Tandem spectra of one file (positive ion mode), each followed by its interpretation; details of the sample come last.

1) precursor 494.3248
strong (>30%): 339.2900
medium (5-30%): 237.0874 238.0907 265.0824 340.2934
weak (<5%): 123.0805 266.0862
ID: Best ion formula, uncertain: C24H49NO7P+. RT = 442 s.
Assigned peaks: m/z 339.2900 C21H39O3+; m/z 123.0805 C8H11O+

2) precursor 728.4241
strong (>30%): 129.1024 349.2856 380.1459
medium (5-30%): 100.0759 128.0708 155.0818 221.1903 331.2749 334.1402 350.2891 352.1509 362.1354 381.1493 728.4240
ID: Best ion formula, uncertain: C38H58N5O9+. RT = 448 s.
Assigned peaks: m/z 728.4240 precursor; m/z 380.1459 C17H22N3O7+; m/z 362.1354 C17H20N3O6+; m/z 352.1509 C16H22N3O6+; m/z 349.2856 C21H37N2O2+; m/z 334.1402 C16H20N3O5+; m/z 331.2749 C21H35N2O+; m/z 221.1903 C15H25O+; m/z 155.0818 C7H11N2O2+; m/z 129.1024 C6H13N2O+; m/z 128.0708 C6H10NO2+; m/z 100.0759 C5H10NO+

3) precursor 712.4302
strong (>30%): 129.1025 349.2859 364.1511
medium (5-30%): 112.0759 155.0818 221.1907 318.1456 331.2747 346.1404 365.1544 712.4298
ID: Low-mass fragments fit 155.0818 C7H11N2O2+, 129.1025 C6H13N2O+, 112.0759 C6H10NO+. Formula: undetermined. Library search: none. RT = 449 s

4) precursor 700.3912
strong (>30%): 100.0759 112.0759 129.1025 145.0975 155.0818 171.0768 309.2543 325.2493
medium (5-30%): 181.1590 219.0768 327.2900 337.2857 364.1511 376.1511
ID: Ion C36H54N5O9+, likely [M+H]+ of C36H53N5O9; structure open. Likely class: Carboxylic acids and derivatives. RT = 450 s.
Assigned peaks: m/z 376.1511 C18H22N3O6+; m/z 364.1511 C17H22N3O6+; m/z 337.2857 C20H37N2O2+; m/z 327.2900 C20H39O3+; m/z 325.2493 C18H33N2O3+; m/z 309.2543 C18H33N2O2+; m/z 219.0768 C11H11N2O3+; m/z 181.1590 C12H21O+; m/z 171.0768 C7H11N2O3+; m/z 155.0818 C7H11N2O2+; m/z 145.0975 C6H13N2O2+; m/z 129.1025 C6H13N2O+; m/z 112.0759 C6H10NO+; m/z 100.0759 C5H10NO+

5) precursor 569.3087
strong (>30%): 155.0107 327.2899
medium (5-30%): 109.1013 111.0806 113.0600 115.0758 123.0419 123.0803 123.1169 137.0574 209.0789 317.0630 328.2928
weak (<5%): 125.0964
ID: Tentatively the lipid LPI 17:0 (C26H51O12P, [M+H-H2O]+). RT = 450 s.
Assigned peaks: m/z 327.2899 C20H39O3+; m/z 317.0630 C9H18O10P+; m/z 155.0107 C3H8O5P+; m/z 125.0964 C8H13O+; m/z 123.1169 C9H15+; m/z 123.0803 C8H11O+; m/z 115.0758 C6H11O2+; m/z 113.0600 C6H9O2+; m/z 111.0806 C7H11O+; m/z 109.1013 C8H13+

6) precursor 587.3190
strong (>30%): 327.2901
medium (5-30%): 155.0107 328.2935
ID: Tentatively the lipid LPI 17:0 (C26H51O12P, [M+H]+). RT = 451 s.
Assigned peaks: m/z 327.2901 C20H39O3+; m/z 155.0107 C3H8O5P+

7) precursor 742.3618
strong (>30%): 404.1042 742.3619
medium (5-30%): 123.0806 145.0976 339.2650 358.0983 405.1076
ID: Low-mass fragments fit 145.0976 C6H13N2O2+, 123.0806 C8H11O+. Formula: undetermined. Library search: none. RT = 451 s

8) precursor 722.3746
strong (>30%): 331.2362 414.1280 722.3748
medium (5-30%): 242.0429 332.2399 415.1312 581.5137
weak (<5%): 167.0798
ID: Ion C36H53N5NaO9+, likely [M+Na]+ of C36H53N5O9; structure open. Likely class: Carboxylic acids and derivatives. RT = 452 s.
Assigned peaks: m/z 722.3748 precursor; m/z 331.2362 C18H32N2NaO2+; m/z 242.0429 C11H9NNaO4+; m/z 167.0798 C6H12N2NaO2+

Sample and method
Instrument: Q Exactive
Run details: method: C18 reversed phase, positive mode DDA, Q Exactive; run type: pooled QC
Dataset: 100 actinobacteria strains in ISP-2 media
